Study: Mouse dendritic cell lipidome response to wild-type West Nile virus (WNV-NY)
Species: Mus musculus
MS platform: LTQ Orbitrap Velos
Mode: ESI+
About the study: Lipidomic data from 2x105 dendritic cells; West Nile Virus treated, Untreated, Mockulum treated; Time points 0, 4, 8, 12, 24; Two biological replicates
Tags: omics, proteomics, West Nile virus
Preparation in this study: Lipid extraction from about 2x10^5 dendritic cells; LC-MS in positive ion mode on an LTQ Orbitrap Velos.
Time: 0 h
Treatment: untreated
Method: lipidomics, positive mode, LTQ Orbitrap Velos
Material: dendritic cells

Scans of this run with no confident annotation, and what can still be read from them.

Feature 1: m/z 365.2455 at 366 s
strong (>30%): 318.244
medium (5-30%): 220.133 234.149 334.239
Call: Candidate ion formulas, none certain: C20H33N2O4+ (100% of fragment height). Top candidate: [M+H]+ of C20H32N2O4. If C20H33N2O4+: fragment formulas: 234.149 C14H20NO2+, 220.133 C13H18NO2+.

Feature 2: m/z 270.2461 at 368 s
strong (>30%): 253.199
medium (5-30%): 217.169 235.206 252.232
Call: Ion formula C16H32NO2+; adduct and structure open. A better scan would help confirm this. Some main peaks are unassigned, so the spectrum may be mixed.

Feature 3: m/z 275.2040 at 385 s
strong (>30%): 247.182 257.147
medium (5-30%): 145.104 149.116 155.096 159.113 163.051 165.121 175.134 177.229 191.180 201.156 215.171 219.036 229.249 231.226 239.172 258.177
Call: Tentative composition C18H27O2+. A better scan would help confirm this. Some main peaks are unassigned, so the spectrum may be mixed.

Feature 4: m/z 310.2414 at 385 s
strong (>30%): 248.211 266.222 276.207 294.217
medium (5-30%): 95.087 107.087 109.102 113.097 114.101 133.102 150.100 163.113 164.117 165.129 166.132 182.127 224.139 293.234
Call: Ion formula C18H32NO3+; adduct and structure open. A better scan would help confirm this.

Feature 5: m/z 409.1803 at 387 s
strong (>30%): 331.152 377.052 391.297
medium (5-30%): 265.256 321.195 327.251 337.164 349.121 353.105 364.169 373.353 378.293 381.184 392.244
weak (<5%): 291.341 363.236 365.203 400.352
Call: Tentative composition C23H25N2O5+. A better scan would help confirm this. Some main peaks are unassigned, so the spectrum may be mixed.

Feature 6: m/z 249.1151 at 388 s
strong (>30%): 217.088 [C13H13O3+ (loss of CH4O)] 249.115 [C14H17O4+ (precursor)]
medium (5-30%): 207.104 [C12H15O3+ (loss of C2H2O)]
weak (<5%): 194.096 217.127 221.120 [C13H17O3+ (loss of CO)]
Call: Tentative composition C14H17O4+.

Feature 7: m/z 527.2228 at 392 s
strong (>30%): 127.017 [C2H8O4P+] 227.070 245.096 401.213 [C20H34O6P+ (loss of C2H7O4P)]
medium (5-30%): 179.049 [C6H12O4P+] 189.033 [C7H10O4P+] 197.059 [C6H14O5P+] 241.065
weak (<5%): 101.061 [C5H9O2+] 301.159 [C15H26O4P+] 527.223 [C22H41O10P2+ (precursor)]
Call: C22H41O10P2+; most likely C22H40O10P2 as [M+H]+. No structure assigned.
Possible structures for C22H40O10P2 [M+H]+ (probability): COP(=O)(OC)OCC(CO)(CO)COP(=O)(OC)Oc1ccc(C(C)(C)C)cc1C(C)(C)C (in silico), p=14%; other, p=86%

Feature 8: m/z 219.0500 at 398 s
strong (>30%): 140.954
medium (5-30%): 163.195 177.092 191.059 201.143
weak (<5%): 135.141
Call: Tentative composition C12H11O2S+. A better scan would help confirm this. Some main peaks are unassigned, so the spectrum may be mixed.

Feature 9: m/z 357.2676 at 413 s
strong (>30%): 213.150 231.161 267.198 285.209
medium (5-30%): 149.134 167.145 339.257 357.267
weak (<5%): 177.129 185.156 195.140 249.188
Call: Candidate ion formulas, none certain: C20H37O5+ (97% of fragment height). Top candidate: [M+H]+ of C20H36O5. If C20H37O5+: main product ions: 339.257 C20H35O4+, 285.209 C16H29O4+, 267.198 C16H27O3+, 231.161 C12H23O4+, 213.150 C12H21O3+, 195.140 C12H19O2+, 167.145 C11H19O+, 149.134 C11H17+.

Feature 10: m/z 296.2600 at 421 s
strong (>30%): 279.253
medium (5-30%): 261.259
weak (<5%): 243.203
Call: Ion formula C18H34NO2+; adduct and structure open. A better scan would help confirm this.

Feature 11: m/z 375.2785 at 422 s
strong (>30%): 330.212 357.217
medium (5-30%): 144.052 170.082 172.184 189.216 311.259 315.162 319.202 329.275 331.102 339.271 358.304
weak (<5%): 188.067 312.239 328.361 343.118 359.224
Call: Neutral losses: CH2O2 to 329.275. Low-mass fragments fit 172.184 C9H22N3+.

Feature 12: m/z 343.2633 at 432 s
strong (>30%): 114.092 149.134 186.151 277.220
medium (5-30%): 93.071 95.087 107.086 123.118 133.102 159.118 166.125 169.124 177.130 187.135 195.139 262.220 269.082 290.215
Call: Candidate ion formulas, none certain: C18H35N2O4+ (96% of fragment height).

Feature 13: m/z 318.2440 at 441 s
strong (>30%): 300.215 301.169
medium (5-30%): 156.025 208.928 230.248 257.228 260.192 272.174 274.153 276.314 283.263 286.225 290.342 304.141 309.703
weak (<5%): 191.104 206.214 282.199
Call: Tentative composition C20H32NO2+. A better scan would help confirm this. Some main peaks are unassigned, so the spectrum may be mixed.

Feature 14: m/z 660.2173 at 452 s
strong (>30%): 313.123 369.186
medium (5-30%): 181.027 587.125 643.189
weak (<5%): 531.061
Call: Candidate ion formulas, none certain: C23H38N3O19+ (97% of fragment height). Neutral losses: NH3 to 643.189.

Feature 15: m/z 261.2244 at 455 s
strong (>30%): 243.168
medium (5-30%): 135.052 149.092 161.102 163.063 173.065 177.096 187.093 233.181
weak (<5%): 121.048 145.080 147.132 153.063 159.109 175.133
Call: Tentative composition C18H29O+. A better scan would help confirm this. Some main peaks are unassigned, so the spectrum may be mixed.

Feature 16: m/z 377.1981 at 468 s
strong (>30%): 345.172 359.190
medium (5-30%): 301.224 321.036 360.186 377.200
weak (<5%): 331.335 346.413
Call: Candidate ion formulas, none certain: C21H29O6+ (41% of fragment height); C22H25N4O2+ (44% of fragment height). Top candidate: [M+H]+ of C21H28O6. If C21H29O6+: fragments: 359.190 C21H27O5+, 345.172 C20H25O5+. Neutral losses: H2O to 359.190, CH4O to 345.172.

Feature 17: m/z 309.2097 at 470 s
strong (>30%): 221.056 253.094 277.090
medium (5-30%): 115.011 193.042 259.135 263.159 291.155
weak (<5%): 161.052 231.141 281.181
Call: Ion formula C18H29O4+; adduct and structure open. A better scan would help confirm this. Some main peaks are unassigned, so the spectrum may be mixed.

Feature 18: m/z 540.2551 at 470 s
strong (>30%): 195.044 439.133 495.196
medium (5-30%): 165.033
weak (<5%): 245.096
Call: Candidate ion formulas, none certain: C30H39NO6P+ (100% of fragment height). Neutral losses: C2H7N to 495.196.

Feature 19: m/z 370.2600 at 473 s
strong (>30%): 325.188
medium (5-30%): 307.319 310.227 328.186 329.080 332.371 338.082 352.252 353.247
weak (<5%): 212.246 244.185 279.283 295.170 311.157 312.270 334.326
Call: Candidate ion formulas, none certain: C20H36NO5+ (31% of fragment height). Neutral losses: H2O to 352.252.

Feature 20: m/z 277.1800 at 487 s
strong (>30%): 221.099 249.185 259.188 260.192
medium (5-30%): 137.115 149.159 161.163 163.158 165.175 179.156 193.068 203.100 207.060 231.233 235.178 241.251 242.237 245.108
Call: Neutral losses: CO to 249.185. Low-mass fragments fit 163.158 C6H19N4O+.

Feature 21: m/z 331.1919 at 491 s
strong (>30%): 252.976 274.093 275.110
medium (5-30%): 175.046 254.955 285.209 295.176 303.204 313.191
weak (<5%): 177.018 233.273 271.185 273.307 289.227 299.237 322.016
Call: Ion formula C18H28NaO4+; adduct and structure open. This ion alone may not settle the call. Some main peaks are unassigned, so the spectrum may be mixed.

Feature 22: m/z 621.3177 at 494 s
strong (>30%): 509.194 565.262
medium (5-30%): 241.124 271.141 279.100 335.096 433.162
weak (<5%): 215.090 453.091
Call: Ion formula C33H51O7P2+; adduct and structure open. A better scan would help confirm this.

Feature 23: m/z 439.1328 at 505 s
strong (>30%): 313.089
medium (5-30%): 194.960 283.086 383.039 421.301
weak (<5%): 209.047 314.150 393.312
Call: Candidate ion formulas, none certain: C21H24N2NaO5S+ (60% of fragment height).

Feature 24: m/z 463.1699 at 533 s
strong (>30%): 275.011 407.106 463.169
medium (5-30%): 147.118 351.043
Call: Candidate ion formulas, none certain: C17H27N4O11+ (100% of fragment height). Neutral losses: C4H8 to 407.106.

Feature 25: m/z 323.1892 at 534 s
strong (>30%): 323.188 [C18H27O5+ (precursor)]
medium (5-30%): 291.162 [C17H23O4+ (loss of CH4O)] 305.178 [C18H25O4+ (loss of H2O)]
weak (<5%): 115.040 [C5H7O3+] 207.104 [C12H15O3+ (loss of C6H12O2)] 235.099 [C13H15O4+ (loss of C5H12O)] 239.130 [C13H19O4+ (loss of C5H8O)] 245.157 249.115 [C14H17O4+ (loss of C4H10O)] 263.170 267.126 [C14H19O5+ (loss of C4H8)]
Call: Tentative composition C18H27O5+. This spectrum alone may not be enough to confirm it.
